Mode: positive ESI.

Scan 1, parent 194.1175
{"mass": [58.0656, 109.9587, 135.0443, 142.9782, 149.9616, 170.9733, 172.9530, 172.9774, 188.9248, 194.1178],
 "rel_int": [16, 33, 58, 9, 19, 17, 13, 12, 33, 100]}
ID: Tentative composition C11H16NO2+. RT 8.5 min.

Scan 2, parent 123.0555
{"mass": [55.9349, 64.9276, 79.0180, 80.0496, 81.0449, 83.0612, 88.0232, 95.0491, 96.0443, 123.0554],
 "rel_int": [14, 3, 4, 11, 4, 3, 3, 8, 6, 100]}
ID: C6H7N2O+; most likely C6H6N2O as [M+H]+. No structure assigned. RT 8.5 min.

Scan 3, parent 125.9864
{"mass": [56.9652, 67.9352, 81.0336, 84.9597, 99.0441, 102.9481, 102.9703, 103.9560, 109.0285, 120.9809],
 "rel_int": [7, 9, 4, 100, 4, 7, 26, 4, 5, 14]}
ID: Likely calcium adduct ion: CaC3H4NO2+. RT 8.5 min.

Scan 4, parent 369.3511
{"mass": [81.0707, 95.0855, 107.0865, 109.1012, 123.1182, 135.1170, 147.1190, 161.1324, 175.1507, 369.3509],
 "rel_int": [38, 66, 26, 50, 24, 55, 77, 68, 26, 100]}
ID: Ion formula C27H45+; adduct and structure open. Likely class: Steroids and steroid derivatives. RT 8.4 min.
Chance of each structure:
Cholestan-3-One, CC(C)CCCC(C)C1CCC2C3CCC4CC(=O)CCC4(C)C3CCC12C as [M+H-H2O]+, p=0.18
5-beta-cholestan-3-beta,6-beta-diol, CC(C)CCCC(C)C1CCC2C3CC(O)C4CC(O)CCC4(C)C3CCC12C as [M+H-2H2O]+, p=0.07
5beta-cholestane-3alpha,7alpha-diol, CC(C)CCCC(C)C1CCC2C3C(O)CC4CC(O)CCC4(C)C3CCC12C as [M+H-2H2O]+, p=0.06
5alpha-Hydroxycholesterol, CC(C)CCCC(C)C1CCC2C3CCC4(O)CC(O)CCC4(C)C3CCC12C as [M+H-2H2O]+, p=0.06
CC(C)CCCC(C)C1CCC2C3CCC4CC(O)CC(O)C4(C)C3CCC12C as [M+H-2H2O]+, p=0.05
other, p=0.58
Annotated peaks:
81.0707 = C6H9+
95.0855 = C7H11+
107.0865 = C8H11+
109.1012 = C8H13+
135.1170 = C10H15+
161.1324 = C12H17+
369.3509 = precursor

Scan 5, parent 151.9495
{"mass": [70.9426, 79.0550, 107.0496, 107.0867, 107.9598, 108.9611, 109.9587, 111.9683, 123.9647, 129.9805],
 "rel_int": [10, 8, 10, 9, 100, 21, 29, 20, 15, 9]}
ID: Reads as inorganic or metal-containing ion. RT 8.5 min.

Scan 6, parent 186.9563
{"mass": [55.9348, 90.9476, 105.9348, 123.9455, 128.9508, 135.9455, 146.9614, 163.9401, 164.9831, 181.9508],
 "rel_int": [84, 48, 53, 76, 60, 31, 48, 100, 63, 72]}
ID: Reads as inorganic or metal-containing ion. RT 8.5 min.

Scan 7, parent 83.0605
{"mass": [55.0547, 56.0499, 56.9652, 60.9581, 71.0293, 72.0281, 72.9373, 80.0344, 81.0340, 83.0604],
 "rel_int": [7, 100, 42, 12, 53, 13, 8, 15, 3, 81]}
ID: Ion formula C4H7N2+; adduct and structure open. This scan alone may not settle the call. RT 8.3 min.

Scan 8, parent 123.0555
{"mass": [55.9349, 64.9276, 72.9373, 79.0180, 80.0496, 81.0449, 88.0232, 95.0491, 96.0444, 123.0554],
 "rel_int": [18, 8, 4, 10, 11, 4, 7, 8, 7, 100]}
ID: C6H7N2O+; most likely C6H6N2O as [M+H]+. No structure assigned. RT 8.3 min.

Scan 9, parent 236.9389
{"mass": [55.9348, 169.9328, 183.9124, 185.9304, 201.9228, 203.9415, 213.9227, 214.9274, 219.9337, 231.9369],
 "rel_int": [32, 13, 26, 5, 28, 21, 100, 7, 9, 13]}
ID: Reads as inorganic or metal-containing ion. RT 8.3 min.

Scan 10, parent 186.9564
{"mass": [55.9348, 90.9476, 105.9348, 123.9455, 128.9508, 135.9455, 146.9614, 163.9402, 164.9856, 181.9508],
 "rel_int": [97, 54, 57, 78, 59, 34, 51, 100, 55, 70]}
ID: Reads as inorganic or metal-containing ion. RT 8.3 min.

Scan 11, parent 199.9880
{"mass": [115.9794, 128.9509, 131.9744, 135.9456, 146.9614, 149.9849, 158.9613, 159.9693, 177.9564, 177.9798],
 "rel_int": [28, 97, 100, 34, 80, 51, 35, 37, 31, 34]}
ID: Reads as inorganic or metal-containing ion. RT 8.4 min.

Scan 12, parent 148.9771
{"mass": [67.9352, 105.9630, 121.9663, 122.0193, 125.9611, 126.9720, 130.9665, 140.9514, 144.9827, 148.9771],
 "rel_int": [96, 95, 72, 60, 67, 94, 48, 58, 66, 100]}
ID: Reads as inorganic or metal-containing ion. RT 8.2 min.

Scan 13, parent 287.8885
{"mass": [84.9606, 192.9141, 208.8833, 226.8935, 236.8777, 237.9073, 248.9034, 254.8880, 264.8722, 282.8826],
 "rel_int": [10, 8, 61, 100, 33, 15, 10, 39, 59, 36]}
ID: Reads as inorganic or metal-containing ion. RT 8.2 min.

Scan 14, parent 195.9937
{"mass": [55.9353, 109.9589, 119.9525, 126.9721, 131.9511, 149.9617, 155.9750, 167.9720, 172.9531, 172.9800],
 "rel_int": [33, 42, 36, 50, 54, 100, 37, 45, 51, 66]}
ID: Reads as inorganic or metal-containing ion. RT 8.4 min.

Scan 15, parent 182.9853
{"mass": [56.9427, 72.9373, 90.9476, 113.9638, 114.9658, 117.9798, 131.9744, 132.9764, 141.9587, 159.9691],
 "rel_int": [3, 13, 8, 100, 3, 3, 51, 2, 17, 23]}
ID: Reads as inorganic or metal-containing ion. RT 8.6 min.

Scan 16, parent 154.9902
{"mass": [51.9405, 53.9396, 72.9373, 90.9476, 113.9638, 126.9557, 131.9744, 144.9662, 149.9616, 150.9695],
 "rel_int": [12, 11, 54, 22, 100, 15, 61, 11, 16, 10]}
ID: Reads as inorganic or metal-containing ion. RT 8.6 min.

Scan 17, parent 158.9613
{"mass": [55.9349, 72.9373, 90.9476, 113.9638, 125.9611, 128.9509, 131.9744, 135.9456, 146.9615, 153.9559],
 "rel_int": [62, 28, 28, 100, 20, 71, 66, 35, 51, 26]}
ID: Reads as inorganic or metal-containing ion. RT 8.5 min.

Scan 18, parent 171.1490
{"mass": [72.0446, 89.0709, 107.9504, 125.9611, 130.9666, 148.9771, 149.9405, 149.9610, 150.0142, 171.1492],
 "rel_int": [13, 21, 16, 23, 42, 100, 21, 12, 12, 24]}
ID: Tentative composition C9H19N2O+. This spectrum alone may not be enough to confirm it. Much of the strong signal is not assigned to this ion. RT 8.3 min.

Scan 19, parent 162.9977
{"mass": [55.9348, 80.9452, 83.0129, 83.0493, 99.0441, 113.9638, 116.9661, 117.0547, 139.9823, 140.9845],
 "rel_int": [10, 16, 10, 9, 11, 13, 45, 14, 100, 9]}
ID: Reads as inorganic or metal-containing ion. This scan alone may not settle the call. RT 8.2 min.

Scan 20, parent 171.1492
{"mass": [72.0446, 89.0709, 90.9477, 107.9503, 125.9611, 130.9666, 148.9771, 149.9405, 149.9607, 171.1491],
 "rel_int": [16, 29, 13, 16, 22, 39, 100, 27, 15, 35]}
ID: Tentative composition C9H19N2O+. This spectrum alone may not be enough to confirm it. Much of the strong signal is not assigned to this ion. RT 8.5 min.

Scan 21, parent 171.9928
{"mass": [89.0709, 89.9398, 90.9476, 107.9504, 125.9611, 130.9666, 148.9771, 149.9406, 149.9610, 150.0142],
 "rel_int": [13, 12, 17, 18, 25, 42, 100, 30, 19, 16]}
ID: Reads as inorganic or metal-containing ion. RT 8.3 min.

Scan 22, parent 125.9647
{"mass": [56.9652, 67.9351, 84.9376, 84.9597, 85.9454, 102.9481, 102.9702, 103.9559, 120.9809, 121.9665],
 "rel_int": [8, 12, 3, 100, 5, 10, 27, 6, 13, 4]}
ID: Reads as inorganic or metal-containing ion. RT 8.3 min.

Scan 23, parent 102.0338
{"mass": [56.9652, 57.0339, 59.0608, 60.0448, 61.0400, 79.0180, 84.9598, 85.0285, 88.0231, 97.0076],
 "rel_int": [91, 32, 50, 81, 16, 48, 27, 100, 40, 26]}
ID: No confident formula. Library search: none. RT 8.5 min.

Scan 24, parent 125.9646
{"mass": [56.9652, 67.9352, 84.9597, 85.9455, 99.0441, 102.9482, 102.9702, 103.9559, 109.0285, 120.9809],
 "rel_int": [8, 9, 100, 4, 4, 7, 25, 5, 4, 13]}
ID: Reads as inorganic or metal-containing ion. RT 8.4 min.

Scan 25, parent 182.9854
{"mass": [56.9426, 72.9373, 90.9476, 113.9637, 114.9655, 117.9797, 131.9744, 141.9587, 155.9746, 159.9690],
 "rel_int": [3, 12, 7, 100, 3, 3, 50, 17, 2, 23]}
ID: Reads as inorganic or metal-containing ion. RT 8.2 min.

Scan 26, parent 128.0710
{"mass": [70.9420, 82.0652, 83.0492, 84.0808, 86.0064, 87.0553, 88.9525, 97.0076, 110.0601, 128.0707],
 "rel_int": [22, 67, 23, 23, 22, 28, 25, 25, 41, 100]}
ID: C6H10NO2+; most likely C6H9NO2 as [M+H]+. No structure assigned. RT 8.3 min.
Chance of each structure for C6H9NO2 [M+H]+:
O=C(O)C1=NCCCC1, p=0.07
6-oxa-3-azabicyclo[3.2.1]octan-2-one, O=C1NCC2CC1CO2, p=0.05
other, p=0.88
Annotated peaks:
82.0652 = C5H8N+
83.0492 = C5H7O+
84.0808 = C5H10N+
110.0601 = C6H8NO+
128.0707 = precursor

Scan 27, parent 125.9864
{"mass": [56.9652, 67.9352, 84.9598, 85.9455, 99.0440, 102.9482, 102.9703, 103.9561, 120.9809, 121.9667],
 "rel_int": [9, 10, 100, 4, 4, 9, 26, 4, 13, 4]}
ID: Likely calcium adduct ion: CaC3H4NO2+. RT 8.3 min.

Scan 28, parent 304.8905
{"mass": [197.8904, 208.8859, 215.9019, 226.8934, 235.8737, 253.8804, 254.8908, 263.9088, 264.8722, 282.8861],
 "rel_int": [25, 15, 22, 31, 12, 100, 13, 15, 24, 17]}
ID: Reads as inorganic or metal-containing ion. RT 8.4 min.

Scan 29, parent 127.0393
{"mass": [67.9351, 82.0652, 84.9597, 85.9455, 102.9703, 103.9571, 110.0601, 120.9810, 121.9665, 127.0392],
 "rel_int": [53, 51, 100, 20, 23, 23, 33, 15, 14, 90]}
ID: Tentative composition C6H7O3+. This scan alone may not settle the call. Much of the strong signal is not assigned to this ion. RT 8.2 min.

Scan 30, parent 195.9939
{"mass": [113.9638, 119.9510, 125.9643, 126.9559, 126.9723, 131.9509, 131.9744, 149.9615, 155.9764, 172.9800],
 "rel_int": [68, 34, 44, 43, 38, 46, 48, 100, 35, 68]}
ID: Reads as inorganic or metal-containing ion. RT 8.2 min.

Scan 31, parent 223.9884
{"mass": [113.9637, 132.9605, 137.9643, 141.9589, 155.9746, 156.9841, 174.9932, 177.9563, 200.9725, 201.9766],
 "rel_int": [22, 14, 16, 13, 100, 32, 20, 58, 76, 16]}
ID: Reads as inorganic or metal-containing ion. RT 8.3 min.

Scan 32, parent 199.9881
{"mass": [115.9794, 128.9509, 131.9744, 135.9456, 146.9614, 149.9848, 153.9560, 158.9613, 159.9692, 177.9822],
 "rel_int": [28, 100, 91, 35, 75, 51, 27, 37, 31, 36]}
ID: Reads as inorganic or metal-containing ion. RT 8.2 min.

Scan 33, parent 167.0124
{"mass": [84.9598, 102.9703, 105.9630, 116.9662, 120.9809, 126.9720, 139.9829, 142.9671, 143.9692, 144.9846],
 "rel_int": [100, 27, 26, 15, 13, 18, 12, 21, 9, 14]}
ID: Reads as inorganic or metal-containing ion. RT 8.4 min.

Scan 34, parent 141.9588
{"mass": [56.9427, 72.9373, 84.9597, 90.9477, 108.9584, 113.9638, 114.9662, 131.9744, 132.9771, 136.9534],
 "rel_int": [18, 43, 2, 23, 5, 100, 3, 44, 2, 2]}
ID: Reads as inorganic or metal-containing ion. RT 8.5 min.

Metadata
Organism: Mus musculus
Mass spectrometer: Q-Exactive
Study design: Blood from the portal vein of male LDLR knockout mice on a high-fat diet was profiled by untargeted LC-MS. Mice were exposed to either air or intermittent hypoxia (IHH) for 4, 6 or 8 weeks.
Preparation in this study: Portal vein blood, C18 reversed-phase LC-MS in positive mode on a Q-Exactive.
Run details: method: C18 reversed-phase, positive mode, Q-Exactive; latitude and longitude as deposited: 32.84 N, 117.26 W; treatment: intermittent hypoxia (IHH); medium: high-fat diet; genotype: LDLR knockout; material: portal vein blood; time: 4 weeks
Title: Mouse Blood Metabolites
Tags: Mouse, Blood
